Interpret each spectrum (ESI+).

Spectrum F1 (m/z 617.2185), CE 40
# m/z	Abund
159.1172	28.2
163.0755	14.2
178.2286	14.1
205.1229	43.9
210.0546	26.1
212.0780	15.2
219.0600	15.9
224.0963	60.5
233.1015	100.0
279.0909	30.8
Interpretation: Fragments with one fitting formula: 159.1172 C12H15+.

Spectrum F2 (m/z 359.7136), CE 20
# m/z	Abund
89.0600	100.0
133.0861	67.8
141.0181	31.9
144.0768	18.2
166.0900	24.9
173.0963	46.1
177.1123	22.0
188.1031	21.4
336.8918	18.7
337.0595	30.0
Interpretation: Fragments with one fitting formula: 144.0768 C5H10N3O2+, 133.0861 C6H13O3+, 89.0600 C4H9O2+.

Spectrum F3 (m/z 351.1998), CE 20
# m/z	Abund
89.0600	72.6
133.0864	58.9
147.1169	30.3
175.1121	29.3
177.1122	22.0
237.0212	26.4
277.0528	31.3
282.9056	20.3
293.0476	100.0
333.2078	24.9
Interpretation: Fragments with one fitting formula: 147.1169 C11H15+, 133.0864 C6H13O3+, 89.0600 C4H9O2+.

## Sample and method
Species named by the depositors: Homo sapiens
Study: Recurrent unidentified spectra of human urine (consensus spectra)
